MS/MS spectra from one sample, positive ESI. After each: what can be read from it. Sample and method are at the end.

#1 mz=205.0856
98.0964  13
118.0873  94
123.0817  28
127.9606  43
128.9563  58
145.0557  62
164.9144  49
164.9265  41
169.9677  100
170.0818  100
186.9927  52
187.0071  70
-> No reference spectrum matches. Formula: undetermined. By mass alone: 98.0964 C6H12N+. RT 1075 s.

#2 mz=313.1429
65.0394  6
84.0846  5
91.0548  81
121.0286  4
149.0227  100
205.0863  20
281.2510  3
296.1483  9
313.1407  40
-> Peaks explained: 149.0227 C8H5O3+, 91.0548 C7H7+. Likely Benzyl butyl phthalate, CCCCOC(=O)c1ccccc1C(=O)OCc1ccccc1 or a close isomer (C19H20O4, [M+H]+). Estimated probability 0.81. RT 186 s.
Candidates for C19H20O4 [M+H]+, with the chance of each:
  45% Benzyl butyl phthalate, CCCCOC(=O)c1ccccc1C(=O)OCc1ccccc1
  55% none of these

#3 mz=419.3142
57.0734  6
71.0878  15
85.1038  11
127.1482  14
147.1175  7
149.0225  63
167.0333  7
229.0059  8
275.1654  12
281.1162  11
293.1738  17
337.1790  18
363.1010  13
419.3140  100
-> Fragment formulas: 293.1738 C17H25O4+, 149.0225 C8H5O3+, 127.1482 C9H19+. C26H43O4+; most likely C26H42O4 as [M+H]+. No structure assigned. Likely class: Benzene and substituted derivatives. Estimated probability 0.82. RT 273 s.

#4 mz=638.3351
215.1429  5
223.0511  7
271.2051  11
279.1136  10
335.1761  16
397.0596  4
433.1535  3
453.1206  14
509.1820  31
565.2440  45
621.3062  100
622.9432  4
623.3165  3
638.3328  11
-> Assigned ions: 453.1206 C21H27O7P2+, 271.2051 C19H27O+, 223.0511 C11H12O3P+, 215.1429 C15H19O+. Ion formula probably C33H54NO7P2+. RT 283 s.

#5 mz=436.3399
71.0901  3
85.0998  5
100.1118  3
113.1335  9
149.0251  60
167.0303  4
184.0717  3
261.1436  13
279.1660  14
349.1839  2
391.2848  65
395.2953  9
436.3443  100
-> Ion formula probably C26H46NO4+. This spectrum alone may not be enough to confirm it. RT 199 s.

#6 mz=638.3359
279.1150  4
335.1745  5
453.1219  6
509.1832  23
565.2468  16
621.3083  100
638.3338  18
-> Fragments: 621.3083 C33H51O7P2+, 565.2468 C29H43O7P2+, 509.1832 C25H35O7P2+, 453.1219 C21H27O7P2+, 335.1745 C12H33O6P2+. Ion formula probably C33H54NO7P2+. Estimated probability 0.59. RT 309 s.
Candidates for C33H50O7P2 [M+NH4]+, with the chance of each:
  37% CC(C)(C)c1ccc(OP2OCC3(CO2)COP(=O)(Oc2ccc(C(C)(C)C)cc2C(C)(C)C)OC3)c(C(C)(C)C)c1
  63% none of these

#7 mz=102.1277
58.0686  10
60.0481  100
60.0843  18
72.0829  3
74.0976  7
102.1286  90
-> Ion formula probably C6H16N+. RT 198 s.

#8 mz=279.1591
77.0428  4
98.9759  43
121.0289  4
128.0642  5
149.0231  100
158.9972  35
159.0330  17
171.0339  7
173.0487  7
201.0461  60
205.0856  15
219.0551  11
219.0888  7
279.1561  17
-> Probably not a sample metabolite as such: calcium adduct ion, CaC10H27N2O4+. Estimated probability 0.73. RT 471 s.

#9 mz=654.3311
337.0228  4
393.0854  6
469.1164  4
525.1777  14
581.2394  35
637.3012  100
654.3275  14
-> Fragments: 581.2394 C29H43O8P2+, 525.1777 C25H35O8P2+, 469.1164 C21H27O8P2+, 393.0854 C15H23O8P2+, 337.0228 C11H15O8P2+. C33H54NO8P2+; most likely C33H50O8P2 as [M+NH4]+. No structure assigned. RT 159 s.

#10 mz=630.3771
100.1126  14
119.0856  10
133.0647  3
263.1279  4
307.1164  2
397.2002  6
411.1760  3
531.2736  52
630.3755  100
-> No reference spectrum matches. Formula candidates: C32H57NO9P+ (97% of fragment height). By mass alone: 119.0856 C9H11+, 100.1126 C6H14N+. RT 167 s.

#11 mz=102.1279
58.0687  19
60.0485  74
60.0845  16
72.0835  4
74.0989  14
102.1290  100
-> Ion formula probably C6H16N+. Much of the strong signal is not assigned to this ion. RT 486 s.

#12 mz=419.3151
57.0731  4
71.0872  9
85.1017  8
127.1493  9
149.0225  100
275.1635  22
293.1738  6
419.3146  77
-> Peaks explained: 275.1635 C17H23O3+, 149.0225 C8H5O3+. Likely Diisononyl phthalate, CC(C)CCCCCCOC(=O)c1ccccc1C(=O)OCCCCCCC(C)C or a close isomer (C26H42O4, [M+H]+). Likely class: Benzene and substituted derivatives. Estimated probability 0.88. RT 299 s.
Candidates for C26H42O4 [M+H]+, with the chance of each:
  38% Diisononyl phthalate, CC(C)CCCCCCOC(=O)c1ccccc1C(=O)OCCCCCCC(C)C
  8% Bis(3,5,5-trimethylhexyl) phthalate, CC(CCOC(=O)c1ccccc1C(=O)OCCC(C)CC(C)(C)C)CC(C)(C)C
  54% none of these

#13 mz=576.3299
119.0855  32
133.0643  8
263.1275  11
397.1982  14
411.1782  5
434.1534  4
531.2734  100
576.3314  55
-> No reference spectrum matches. Formula candidates: C28H51NO9P+ (85% of fragment height). Losses from the precursor: C2H7N to 531.2734. By mass alone: 119.0855 C9H11+. RT 178 s.

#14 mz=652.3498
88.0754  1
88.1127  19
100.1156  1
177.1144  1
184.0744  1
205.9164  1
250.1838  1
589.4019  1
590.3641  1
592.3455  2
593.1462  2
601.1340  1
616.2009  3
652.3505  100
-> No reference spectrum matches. Formula: undetermined. By mass alone: 88.1127 C5H14N+, 88.0754 C4H10NO+. RT 204 s.

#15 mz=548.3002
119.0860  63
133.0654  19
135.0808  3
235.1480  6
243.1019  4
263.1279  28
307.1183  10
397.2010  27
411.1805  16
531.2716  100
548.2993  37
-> Peaks explained: 531.2716 C33H39O6+, 397.2010 C24H29O5+, 263.1279 C15H19O4+, 119.0860 C9H11+. C33H42NO6+; most likely C33H38O6 as [M+NH4]+. No structure assigned. Estimated probability 0.90. RT 125 s.

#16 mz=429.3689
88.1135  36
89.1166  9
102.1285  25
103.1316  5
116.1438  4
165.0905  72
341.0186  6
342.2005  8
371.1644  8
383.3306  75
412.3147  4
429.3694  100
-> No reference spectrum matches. Formula: undetermined. By mass alone: 116.1438 C7H18N+, 102.1285 C6H16N+. RT 829 s.

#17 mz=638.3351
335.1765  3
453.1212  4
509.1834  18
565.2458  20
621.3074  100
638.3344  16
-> Assigned ions: 621.3074 C33H51O7P2+, 565.2458 C29H43O7P2+. Ion formula probably C33H54NO7P2+. Estimated probability 0.59. RT 294 s.
Candidates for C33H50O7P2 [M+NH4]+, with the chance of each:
  37% CC(C)(C)c1ccc(OP2OCC3(CO2)COP(=O)(Oc2ccc(C(C)(C)C)cc2C(C)(C)C)OC3)c(C(C)(C)C)c1
  63% none of these

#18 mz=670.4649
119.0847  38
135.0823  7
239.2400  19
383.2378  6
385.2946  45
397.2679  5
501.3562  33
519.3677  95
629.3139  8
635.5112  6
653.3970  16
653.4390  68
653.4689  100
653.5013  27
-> Ion formula probably C40H64NO7+. A better scan would help confirm this. Estimated probability 0.62. RT 307 s.
Candidates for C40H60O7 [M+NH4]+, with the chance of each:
  20% CCCCCCCCCCCCCCCCCC(=O)OCC(O)C1OC(c2ccc(C)cc2)OC2COC(c3ccc(C)cc3)OC21
  80% none of these

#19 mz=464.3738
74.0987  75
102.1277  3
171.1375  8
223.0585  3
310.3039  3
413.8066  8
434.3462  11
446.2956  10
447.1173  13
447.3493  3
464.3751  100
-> Ion formula probably C28H50NO4+. A better scan would help confirm this. RT 540 s.

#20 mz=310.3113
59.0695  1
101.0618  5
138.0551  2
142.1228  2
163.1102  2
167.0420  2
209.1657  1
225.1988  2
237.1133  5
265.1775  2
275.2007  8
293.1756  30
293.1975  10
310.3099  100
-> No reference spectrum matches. Formula: undetermined. By mass alone: 142.1228 C8H16NO+. RT 232 s.

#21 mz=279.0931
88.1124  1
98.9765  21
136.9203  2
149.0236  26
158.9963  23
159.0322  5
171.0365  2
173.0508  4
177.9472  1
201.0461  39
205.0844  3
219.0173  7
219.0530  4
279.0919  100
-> Triphenylphosphine oxide, O=P(c1ccccc1)(c1ccccc1)c1ccccc1 or a close isomer (C18H15OP, [M+H]+). RT 1097 s.

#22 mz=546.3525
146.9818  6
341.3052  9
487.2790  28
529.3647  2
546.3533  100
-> Main product ions: 487.2790 C23H45NaO7P+, 341.3052 C21H41O3+. Probably LPC 18:0, C26H54NO7P, as [M+Na]+. Estimated probability 0.74. RT 138 s.

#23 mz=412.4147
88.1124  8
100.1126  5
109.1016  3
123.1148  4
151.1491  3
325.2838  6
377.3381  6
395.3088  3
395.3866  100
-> Ion formula C26H54NO2+; adduct and structure open. A better scan would help confirm this. Estimated probability 0.96. RT 227 s.

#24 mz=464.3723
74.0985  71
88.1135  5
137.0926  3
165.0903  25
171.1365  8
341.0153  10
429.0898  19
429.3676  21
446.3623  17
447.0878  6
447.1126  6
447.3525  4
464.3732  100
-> Ion formula probably C28H50NO4+. A better scan would help confirm this. RT 209 s.

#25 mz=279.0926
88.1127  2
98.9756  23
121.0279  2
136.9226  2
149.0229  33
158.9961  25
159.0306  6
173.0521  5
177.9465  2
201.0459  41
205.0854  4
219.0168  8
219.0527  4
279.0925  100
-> Triphenylphosphine oxide, O=P(c1ccccc1)(c1ccccc1)c1ccccc1 or a close isomer (C18H15OP, [M+H]+). RT 1087 s.

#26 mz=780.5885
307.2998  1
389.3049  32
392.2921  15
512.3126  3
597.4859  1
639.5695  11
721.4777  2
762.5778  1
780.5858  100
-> Peaks explained: 392.2921 C20H43NO4P+, 389.3049 C25H41O3+. Tentatively the lipid PE O-40:5 (C45H82NO7P, [M+H]+). Estimated probability 0.52. RT 465 s.

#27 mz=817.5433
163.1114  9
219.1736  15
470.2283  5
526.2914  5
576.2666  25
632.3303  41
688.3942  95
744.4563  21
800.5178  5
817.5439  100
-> Ion formula probably C48H73N4O7+. A better scan would help confirm this. Estimated probability 0.71. RT 302 s.

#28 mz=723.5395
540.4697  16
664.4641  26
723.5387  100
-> Tentatively the lipid SM 34:2;O2 (C39H77N2O6P, [M+Na]+). Estimated probability 0.55. RT 332 s.

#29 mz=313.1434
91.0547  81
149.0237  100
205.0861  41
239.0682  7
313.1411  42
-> Main product ions: 205.0861 C12H13O3+, 149.0237 C8H5O3+, 91.0547 C7H7+. Likely Benzyl butyl phthalate, CCCCOC(=O)c1ccccc1C(=O)OCc1ccccc1 or a close isomer (C19H20O4, [M+H]+). Likely class: Benzene and substituted derivatives. Estimated probability 0.81. RT 497 s.
Candidates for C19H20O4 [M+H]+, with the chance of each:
  45% Benzyl butyl phthalate, CCCCOC(=O)c1ccccc1C(=O)OCc1ccccc1
  55% none of these

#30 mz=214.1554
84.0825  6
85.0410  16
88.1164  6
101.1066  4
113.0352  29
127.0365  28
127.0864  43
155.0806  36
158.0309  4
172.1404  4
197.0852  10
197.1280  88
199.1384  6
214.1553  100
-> Ion formula probably C10H20N3O2+. This spectrum alone may not be enough to confirm it. Estimated probability 0.70. RT 1072 s.

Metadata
Organism: Homo sapiens
Material: postmortem serum
Method: positive mode
Clinical group: Sudden Infant Death Syndrome
Dataset: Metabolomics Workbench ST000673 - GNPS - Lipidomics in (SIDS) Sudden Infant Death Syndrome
